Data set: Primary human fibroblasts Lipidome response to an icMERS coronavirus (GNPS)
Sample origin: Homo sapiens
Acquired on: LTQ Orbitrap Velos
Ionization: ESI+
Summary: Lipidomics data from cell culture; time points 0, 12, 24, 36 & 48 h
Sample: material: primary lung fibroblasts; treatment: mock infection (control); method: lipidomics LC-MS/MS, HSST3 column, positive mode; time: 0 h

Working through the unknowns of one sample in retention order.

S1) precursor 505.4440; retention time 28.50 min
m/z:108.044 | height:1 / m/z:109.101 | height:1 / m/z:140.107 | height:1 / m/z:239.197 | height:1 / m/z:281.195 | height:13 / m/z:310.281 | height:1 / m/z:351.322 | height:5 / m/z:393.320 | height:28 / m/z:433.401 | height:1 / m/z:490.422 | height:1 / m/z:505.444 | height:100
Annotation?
Formula candidates: C29H61O6+, score 0.63. The first would be C29H60O6 as [M+H]+. If C29H61O6+: main product ions: 393.320 C21H45O6+, 281.195 C13H29O6+.

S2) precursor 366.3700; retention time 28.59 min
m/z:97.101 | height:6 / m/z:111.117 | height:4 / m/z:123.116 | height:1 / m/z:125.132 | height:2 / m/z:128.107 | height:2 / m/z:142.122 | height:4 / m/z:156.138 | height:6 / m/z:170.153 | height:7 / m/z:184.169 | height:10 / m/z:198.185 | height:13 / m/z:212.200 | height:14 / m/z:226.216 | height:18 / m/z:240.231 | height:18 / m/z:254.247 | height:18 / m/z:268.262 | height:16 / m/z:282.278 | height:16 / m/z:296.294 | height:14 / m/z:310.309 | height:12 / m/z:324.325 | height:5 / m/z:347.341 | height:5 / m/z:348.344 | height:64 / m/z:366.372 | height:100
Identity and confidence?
Ion formula C24H48NO+; adduct and structure open. Likely class: Fatty Acyls.
Fragment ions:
  97.101 = C7H13+
  111.117 = C8H15+
  142.122 = C8H16NO+
  156.138 = C9H18NO+
  170.153 = C10H20NO+
  184.169 = C11H22NO+
  198.185 = C12H24NO+
  212.200 = C13H26NO+
  226.216 = C14H28NO+
  240.231 = C15H30NO+
  254.247 = C16H32NO+
  268.262 = C17H34NO+ loss of C7H14
  282.278 = C18H36NO+ loss of C6H12
  296.294 = C19H38NO+ loss of C5H10
  310.309 = C20H40NO+ loss of C4H8
  324.325 = C21H42NO+ loss of C3H6
  366.372 = C24H48NO+ (precursor)

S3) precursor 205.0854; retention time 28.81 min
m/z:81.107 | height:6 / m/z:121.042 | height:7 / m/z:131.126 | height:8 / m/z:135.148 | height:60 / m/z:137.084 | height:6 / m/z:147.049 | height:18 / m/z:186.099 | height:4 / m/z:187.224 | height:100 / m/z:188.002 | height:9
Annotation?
Ion formula C12H13O3+; adduct and structure open. This scan alone may not settle the call. Much of the strong signal is not assigned to this ion.

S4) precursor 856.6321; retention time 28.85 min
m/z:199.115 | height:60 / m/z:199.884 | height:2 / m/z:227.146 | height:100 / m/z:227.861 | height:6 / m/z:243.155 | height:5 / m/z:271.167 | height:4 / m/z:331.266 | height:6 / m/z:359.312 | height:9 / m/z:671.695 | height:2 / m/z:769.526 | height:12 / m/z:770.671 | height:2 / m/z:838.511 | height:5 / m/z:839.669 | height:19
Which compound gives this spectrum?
Best ion formula, uncertain: C44H90NO14+. This scan alone may not settle the call. Much of the strong signal is not assigned to this ion.

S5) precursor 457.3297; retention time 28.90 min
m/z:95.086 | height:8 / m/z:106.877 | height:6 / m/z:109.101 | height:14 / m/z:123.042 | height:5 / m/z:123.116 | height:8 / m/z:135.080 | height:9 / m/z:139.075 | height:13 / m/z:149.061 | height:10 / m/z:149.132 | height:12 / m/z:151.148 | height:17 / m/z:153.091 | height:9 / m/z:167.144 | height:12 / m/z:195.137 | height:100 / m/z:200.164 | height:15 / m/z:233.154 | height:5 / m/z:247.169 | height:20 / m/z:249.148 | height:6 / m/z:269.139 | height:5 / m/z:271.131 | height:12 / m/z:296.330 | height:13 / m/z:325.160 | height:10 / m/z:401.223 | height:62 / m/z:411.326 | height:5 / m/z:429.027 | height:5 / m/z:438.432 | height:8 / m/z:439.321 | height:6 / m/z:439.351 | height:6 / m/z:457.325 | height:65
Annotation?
Best ion formula, uncertain: C29H45O4+. The call may need more than this one scan.
Fragment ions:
  95.086 = C7H11+
  109.101 = C8H13+
  123.116 = C9H15+
  135.080 = C9H11O+
  139.075 = C8H11O2+
  149.132 = C11H17+
  151.148 = C11H19+
  153.091 = C9H13O2+
  195.137 = C12H19O2+
  233.154 = C15H21O2+
  247.169 = C16H23O2+
  249.148 = C15H21O3+
  271.131 = C17H19O3+
  411.326 = C28H43O2+ loss of CH2O2
  439.321 = C29H43O3+ loss of H2O
  457.325 = C29H45O4+ (precursor)

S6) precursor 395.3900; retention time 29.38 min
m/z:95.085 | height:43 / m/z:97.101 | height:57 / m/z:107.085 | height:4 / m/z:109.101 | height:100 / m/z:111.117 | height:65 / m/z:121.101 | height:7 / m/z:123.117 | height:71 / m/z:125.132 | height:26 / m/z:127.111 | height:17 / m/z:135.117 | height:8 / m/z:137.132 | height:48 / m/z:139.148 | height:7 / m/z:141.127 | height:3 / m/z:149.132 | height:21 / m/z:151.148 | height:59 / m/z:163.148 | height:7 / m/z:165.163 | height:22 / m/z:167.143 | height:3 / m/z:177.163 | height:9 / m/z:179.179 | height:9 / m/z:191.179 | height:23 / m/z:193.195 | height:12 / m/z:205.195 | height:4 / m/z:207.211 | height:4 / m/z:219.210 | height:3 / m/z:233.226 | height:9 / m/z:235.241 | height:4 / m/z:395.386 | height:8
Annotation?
Ion C26H51O2+, likely [M+H]+ of C26H50O2; structure open.
Fragment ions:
  95.085 = C7H11+
  97.101 = C7H13+
  107.085 = C8H11+
  109.101 = C8H13+
  111.117 = C8H15+
  121.101 = C9H13+
  123.117 = C9H15+
  125.132 = C9H17+
  127.111 = C8H15O+
  135.117 = C10H15+
  137.132 = C10H17+
  139.148 = C10H19+
  149.132 = C11H17+
  151.148 = C11H19+
  163.148 = C12H19+
  165.163 = C12H21+
  177.163 = C13H21+
  179.179 = C13H23+
  191.179 = C14H23+
  193.195 = C14H25+
  235.241 = C17H31+
  395.386 = C26H51O2+ (precursor)

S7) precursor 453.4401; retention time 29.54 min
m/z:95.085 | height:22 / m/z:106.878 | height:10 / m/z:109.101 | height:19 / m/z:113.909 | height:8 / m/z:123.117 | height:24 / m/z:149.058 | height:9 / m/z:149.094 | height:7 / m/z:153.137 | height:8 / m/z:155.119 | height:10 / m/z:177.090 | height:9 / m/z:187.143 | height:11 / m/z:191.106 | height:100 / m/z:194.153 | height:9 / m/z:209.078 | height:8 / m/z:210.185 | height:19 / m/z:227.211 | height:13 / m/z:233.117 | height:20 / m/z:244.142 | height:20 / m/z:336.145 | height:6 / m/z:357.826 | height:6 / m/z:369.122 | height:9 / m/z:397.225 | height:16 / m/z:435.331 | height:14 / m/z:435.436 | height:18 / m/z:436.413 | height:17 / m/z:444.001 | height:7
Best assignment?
Best ion formula, uncertain: C28H57N2O2+. This scan alone may not settle the call.

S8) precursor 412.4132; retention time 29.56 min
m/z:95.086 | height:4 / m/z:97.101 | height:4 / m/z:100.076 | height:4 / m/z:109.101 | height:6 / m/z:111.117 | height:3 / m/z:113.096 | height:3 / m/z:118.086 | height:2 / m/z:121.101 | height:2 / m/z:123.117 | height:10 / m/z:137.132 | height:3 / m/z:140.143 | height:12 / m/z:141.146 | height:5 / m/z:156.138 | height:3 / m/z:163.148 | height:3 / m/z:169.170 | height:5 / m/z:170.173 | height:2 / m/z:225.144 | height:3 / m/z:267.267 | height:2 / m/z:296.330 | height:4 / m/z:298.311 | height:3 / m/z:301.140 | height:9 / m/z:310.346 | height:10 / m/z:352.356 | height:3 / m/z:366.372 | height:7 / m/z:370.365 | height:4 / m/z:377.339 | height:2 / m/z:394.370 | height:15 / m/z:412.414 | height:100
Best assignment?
Best ion formula, uncertain: C26H54NO2+. This scan alone may not settle the call.
Fragment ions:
  95.086 = C7H11+
  97.101 = C7H13+
  109.101 = C8H13+
  111.117 = C8H15+
  113.096 = C7H13O+
  121.101 = C9H13+
  123.117 = C9H15+
  137.132 = C10H17+
  156.138 = C9H18NO+
  163.148 = C12H19+
  267.267 = C18H35O+
  296.330 = C20H42N+
  298.311 = C19H40NO+
  310.346 = C21H44N+
  352.356 = C23H46NO+ loss of C3H8O
  366.372 = C24H48NO+ loss of C2H6O
  370.365 = C23H48NO2+ loss of C3H6
  412.414 = C26H54NO2+ (precursor)

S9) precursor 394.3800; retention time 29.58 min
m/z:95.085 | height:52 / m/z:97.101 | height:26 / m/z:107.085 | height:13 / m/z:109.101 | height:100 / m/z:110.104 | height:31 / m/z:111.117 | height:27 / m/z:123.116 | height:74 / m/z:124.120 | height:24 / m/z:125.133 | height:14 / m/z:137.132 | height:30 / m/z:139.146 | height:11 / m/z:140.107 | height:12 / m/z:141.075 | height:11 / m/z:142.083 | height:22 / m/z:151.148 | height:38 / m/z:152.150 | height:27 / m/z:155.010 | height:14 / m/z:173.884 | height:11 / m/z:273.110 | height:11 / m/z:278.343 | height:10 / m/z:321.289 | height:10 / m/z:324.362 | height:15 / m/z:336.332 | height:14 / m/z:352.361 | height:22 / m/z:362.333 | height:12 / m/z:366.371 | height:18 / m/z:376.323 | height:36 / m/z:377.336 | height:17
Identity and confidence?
Fragments with one fitting formula: 151.148 C11H19+, 140.107 C8H14NO+, 137.132 C10H17+, 125.133 C9H17+, 123.116 C9H15+, 111.117 C8H15+, 109.101 C8H13+, 107.085 C8H11+, 97.101 C7H13+, 95.085 C7H11+.

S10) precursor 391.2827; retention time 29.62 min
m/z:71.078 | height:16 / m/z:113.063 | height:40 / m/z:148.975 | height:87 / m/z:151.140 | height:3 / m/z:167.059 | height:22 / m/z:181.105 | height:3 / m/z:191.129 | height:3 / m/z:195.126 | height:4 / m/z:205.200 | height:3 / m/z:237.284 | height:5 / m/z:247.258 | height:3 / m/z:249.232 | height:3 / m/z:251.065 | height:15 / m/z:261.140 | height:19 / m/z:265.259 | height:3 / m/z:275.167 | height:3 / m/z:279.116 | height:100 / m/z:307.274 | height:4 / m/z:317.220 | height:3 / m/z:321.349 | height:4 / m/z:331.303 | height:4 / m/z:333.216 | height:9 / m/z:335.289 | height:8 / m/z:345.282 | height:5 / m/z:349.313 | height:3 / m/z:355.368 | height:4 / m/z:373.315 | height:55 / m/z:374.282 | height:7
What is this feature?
Best ion formula, uncertain: C24H39O4+. Much of the strong signal is not assigned to this ion.

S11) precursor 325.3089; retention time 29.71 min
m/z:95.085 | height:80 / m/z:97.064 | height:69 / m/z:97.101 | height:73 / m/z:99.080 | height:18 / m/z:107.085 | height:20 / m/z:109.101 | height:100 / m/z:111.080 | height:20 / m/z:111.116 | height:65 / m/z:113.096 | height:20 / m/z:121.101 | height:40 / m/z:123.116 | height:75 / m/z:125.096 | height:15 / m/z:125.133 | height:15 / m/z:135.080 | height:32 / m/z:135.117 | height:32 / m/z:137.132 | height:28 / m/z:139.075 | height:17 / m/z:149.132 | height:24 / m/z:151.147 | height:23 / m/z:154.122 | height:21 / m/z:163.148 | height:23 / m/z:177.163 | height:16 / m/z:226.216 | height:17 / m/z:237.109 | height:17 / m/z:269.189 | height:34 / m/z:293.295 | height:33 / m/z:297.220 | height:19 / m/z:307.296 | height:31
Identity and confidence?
Ion C21H41O2+, likely [M+H]+ of C21H40O2; structure open.
Fragment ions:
  95.085 = C7H11+
  97.064 = C6H9O+
  97.101 = C7H13+
  99.080 = C6H11O+
  107.085 = C8H11+
  109.101 = C8H13+
  111.080 = C7H11O+
  111.116 = C8H15+
  113.096 = C7H13O+
  121.101 = C9H13+
  123.116 = C9H15+
  125.096 = C8H13O+
  125.133 = C9H17+
  135.117 = C10H15+
  137.132 = C10H17+
  149.132 = C11H17+
  163.148 = C12H19+
  177.163 = C13H21+

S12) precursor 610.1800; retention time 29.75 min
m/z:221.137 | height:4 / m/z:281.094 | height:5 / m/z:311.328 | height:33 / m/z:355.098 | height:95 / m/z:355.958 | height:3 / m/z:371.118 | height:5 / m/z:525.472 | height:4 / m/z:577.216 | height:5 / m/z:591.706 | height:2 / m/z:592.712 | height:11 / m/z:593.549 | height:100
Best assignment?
Likely siloxane background ion. This scan alone may not settle the call.

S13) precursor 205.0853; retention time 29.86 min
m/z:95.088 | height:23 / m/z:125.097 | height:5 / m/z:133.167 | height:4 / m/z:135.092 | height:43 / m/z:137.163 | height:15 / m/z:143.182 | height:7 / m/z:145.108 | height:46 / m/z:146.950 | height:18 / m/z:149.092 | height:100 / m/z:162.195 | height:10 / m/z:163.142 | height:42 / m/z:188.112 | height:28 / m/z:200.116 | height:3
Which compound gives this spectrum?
Ion formula C12H13O3+; adduct and structure open. This scan alone may not settle the call. Much of the strong signal is not assigned to this ion.

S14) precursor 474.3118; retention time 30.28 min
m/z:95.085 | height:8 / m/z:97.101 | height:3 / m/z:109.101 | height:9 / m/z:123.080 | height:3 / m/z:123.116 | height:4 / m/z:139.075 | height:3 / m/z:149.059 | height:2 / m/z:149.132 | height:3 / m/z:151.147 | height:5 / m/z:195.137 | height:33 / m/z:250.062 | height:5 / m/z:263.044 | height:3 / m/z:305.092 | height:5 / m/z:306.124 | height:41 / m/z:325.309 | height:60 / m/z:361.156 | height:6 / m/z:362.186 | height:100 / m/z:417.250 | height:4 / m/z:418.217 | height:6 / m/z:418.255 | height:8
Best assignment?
Fragments with one fitting formula: 109.101 C8H13+, 95.085 C7H11+.

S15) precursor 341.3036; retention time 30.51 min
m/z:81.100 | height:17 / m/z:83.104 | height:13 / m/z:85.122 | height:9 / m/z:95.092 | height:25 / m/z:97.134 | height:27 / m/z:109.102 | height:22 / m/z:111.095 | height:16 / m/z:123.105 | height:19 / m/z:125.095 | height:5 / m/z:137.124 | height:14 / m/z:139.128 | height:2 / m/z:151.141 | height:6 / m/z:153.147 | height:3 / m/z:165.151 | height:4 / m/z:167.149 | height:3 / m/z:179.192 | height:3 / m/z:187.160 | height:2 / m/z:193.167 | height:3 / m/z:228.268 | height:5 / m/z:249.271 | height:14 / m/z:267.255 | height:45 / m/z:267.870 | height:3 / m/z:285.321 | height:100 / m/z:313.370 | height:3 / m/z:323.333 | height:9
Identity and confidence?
Best ion formula, uncertain: C21H41O3+. This scan alone may not settle the call. Much of the strong signal is not assigned to this ion.

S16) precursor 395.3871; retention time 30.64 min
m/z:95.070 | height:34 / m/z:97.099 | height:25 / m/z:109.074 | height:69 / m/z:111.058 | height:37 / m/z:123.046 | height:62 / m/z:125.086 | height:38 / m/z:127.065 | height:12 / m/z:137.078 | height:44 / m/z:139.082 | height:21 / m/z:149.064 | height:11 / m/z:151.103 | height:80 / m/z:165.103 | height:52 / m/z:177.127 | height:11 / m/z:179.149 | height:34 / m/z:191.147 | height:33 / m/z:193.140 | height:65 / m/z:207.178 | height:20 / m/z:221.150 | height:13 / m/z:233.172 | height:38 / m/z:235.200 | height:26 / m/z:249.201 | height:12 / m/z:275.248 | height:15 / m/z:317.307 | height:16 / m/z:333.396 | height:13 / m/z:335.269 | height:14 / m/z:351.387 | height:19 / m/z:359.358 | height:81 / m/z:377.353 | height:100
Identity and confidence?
Ion formula C26H51O2+; adduct and structure open. This scan alone may not settle the call. Much of the strong signal is not assigned to this ion.

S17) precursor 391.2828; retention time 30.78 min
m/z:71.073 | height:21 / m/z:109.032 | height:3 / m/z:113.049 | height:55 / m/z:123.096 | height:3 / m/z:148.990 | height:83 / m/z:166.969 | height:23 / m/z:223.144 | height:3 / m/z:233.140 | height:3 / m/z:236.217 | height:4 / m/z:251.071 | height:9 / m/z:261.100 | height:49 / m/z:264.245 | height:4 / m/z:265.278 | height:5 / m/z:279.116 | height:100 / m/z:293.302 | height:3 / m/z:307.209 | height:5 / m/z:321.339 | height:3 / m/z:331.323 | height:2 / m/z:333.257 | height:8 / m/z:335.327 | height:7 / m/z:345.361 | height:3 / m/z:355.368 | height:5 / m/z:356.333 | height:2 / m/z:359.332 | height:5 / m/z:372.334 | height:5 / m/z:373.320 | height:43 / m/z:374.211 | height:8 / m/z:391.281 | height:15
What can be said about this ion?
Best ion formula, uncertain: C24H39O4+. This scan alone may not settle the call. Much of the strong signal is not assigned to this ion.

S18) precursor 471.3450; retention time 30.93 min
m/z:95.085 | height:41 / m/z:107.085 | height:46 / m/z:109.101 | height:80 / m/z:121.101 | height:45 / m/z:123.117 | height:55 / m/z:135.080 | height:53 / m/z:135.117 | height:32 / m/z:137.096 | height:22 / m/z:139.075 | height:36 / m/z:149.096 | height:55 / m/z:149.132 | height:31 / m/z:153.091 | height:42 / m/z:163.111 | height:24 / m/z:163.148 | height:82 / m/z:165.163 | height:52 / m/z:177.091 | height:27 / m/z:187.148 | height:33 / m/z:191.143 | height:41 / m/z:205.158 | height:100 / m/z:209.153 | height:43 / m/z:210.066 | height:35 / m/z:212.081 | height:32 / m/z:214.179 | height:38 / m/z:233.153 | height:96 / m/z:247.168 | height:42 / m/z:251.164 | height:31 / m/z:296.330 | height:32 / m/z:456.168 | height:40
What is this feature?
Ion C30H47O4+, likely [M+H]+ of C30H46O4; structure open.
Fragment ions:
  95.085 = C7H11+
  107.085 = C8H11+
  109.101 = C8H13+
  121.101 = C9H13+
  123.117 = C9H15+
  135.080 = C9H11O+
  135.117 = C10H15+
  137.096 = C9H13O+
  139.075 = C8H11O2+
  149.096 = C10H13O+
  149.132 = C11H17+
  153.091 = C9H13O2+
  163.111 = C11H15O+
  163.148 = C12H19+
  165.163 = C12H21+
  177.091 = C11H13O2+
  187.148 = C14H19+
  191.143 = C13H19O+
  205.158 = C14H21O+
  209.153 = C13H21O2+
  210.066 = C14H10O2+•
  233.153 = C15H21O2+
  247.168 = C16H23O2+
  251.164 = C15H23O3+

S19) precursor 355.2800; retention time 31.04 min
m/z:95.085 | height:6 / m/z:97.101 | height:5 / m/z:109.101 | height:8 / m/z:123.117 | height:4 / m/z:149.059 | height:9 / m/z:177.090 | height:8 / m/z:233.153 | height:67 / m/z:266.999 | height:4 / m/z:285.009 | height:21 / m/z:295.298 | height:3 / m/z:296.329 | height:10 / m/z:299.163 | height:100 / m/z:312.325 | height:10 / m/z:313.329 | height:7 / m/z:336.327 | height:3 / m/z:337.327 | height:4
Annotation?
Fragments with one fitting formula: 109.101 C8H13+, 97.101 C7H13+, 95.085 C7H11+.
